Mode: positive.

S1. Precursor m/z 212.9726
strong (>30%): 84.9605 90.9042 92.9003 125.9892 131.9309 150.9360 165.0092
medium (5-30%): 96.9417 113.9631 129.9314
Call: Reads as inorganic or metal-containing ion. tR 898 s.

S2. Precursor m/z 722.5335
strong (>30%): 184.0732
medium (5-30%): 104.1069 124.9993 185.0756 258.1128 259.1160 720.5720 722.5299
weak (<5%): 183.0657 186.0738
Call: Ion C38H77NO9P+, likely [M+H]+ of C38H76NO9P; structure open. tR 641 s.
Fragment ions: 722.5299 C38H77NO9P+ precursor | 258.1128 C15H16NO3+ | 184.0732 C5H15NO4P+ | 124.9993 C2H6O4P+ | 104.1069 C5H14NO+

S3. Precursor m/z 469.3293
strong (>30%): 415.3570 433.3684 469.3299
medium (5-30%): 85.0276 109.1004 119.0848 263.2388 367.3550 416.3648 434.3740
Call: Ion formula probably C28H46NaO4+. Another ion of the same compound would help confirm this. tR 633 s.

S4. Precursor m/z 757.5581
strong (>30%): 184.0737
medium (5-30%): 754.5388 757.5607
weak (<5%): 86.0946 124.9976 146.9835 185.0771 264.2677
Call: Probably PC 34:3, C42H78NO8P, as [M+H]+. The selected precursor is its M+1 isotope peak. tR 851 s.

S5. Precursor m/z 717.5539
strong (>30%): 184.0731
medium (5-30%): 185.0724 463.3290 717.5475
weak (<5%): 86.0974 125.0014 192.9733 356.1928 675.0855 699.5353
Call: Ion formula probably C39H78N2O7P+. tR 627 s.
Fragment ions: 717.5475 C39H78N2O7P+ precursor | 463.3290 C23H48N2O5P+ | 184.0731 C5H15NO4P+

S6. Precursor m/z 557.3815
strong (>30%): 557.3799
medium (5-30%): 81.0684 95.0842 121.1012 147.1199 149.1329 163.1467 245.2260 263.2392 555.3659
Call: Ion formula probably C32H54NaO6+. tR 608 s.

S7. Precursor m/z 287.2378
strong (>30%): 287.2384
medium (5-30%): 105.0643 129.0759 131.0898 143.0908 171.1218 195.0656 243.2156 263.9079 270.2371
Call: Ion formula probably C20H31O+. A better scan would help confirm this. tR 682 s.

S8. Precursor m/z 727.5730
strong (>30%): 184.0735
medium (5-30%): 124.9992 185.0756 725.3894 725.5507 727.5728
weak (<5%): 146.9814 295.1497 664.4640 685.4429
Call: Ion C41H80N2O6P+, likely [M+H]+ of C41H79N2O6P; structure open. tR 787 s.
Fragment ions: 727.5728 C41H80N2O6P+ precursor | 184.0735 C5H15NO4P+ | 124.9992 C2H6O4P+

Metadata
Species: Homo sapiens
Mass spectrometer: maXis 4G
Study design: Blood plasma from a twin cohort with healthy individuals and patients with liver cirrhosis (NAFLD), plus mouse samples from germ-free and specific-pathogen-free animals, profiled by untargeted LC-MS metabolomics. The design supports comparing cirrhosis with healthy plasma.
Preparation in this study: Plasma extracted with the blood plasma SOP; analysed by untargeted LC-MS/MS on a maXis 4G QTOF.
Material: blood plasma
Clinical group: healthy
Study: Nobel twin study blood plasma
